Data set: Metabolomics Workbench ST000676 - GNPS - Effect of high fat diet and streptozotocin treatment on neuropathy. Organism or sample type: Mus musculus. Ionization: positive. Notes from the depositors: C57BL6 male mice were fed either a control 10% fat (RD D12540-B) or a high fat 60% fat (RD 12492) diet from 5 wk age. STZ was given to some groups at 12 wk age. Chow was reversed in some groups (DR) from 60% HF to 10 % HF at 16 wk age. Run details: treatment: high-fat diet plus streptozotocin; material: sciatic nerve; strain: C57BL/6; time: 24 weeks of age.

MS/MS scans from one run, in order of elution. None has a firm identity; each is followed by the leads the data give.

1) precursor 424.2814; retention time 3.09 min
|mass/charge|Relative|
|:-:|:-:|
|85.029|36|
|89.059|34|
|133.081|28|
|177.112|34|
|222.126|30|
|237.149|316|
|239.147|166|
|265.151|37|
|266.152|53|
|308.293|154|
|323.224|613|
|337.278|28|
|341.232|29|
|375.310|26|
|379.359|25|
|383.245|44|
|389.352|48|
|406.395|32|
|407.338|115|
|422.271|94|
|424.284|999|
Ion formula probably C27H38NO3+. A better scan would help confirm this.
Fragment ions: m/z 424.284 precursor; m/z 323.224 C22H29NO+•; m/z 266.152 C18H20NO+; m/z 237.149 C14H21O3+; m/z 85.029 C4H5O2+

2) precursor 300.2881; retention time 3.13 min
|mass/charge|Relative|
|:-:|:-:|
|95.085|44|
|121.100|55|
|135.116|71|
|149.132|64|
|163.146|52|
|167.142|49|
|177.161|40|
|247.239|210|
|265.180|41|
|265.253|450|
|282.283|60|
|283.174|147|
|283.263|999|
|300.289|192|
Composition C18H38NO2+; not identified further. A better scan would help confirm this.
Fragment ions: m/z 300.289 precursor; m/z 283.263 C18H35O2+ (loss of NH3); m/z 265.253 C18H33O+ (loss of H2O + NH3); m/z 149.132 C11H17+; m/z 135.116 C10H15+; m/z 121.100 C9H13+; m/z 95.085 C7H11+

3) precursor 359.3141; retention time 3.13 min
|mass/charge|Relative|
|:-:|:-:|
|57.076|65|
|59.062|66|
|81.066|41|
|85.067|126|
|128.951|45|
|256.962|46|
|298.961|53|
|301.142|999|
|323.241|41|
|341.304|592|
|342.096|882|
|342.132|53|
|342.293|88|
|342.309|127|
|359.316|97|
Composition C21H43O4+; not identified further. Some main peaks are unassigned, so the spectrum may be mixed.
